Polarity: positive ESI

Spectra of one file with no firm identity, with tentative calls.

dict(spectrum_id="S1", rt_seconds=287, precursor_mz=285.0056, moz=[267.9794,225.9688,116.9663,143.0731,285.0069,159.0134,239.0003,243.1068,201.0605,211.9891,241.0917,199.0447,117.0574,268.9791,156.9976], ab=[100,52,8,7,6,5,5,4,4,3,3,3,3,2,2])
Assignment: Reads as inorganic or metal-containing ion. Confidence 0.80.

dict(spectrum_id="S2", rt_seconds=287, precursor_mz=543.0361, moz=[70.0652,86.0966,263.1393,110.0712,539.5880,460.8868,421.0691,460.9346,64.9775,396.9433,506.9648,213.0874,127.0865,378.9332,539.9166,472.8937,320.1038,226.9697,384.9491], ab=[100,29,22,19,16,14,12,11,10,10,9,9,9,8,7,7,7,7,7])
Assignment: Fragments with one fitting formula: 127.0865 C6H11N2O+, 110.0712 C5H8N3+, 86.0966 C5H12N+, 70.0652 C4H8N+. Often a marker: 110.0712 (histidine immonium), 86.0966 (leucine or isoleucine immonium), 70.0652 (proline immonium); isomers are possible.

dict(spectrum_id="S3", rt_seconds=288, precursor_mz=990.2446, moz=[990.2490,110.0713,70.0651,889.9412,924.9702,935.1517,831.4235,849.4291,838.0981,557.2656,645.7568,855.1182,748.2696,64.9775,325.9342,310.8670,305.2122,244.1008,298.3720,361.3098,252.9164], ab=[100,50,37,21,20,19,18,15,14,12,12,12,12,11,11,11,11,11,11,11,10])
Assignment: Fragments with one fitting formula: 110.0713 C5H8N3+, 70.0651 C4H8N+. Often a marker: 110.0713 (histidine immonium), 70.0651 (proline immonium); isomers are possible.
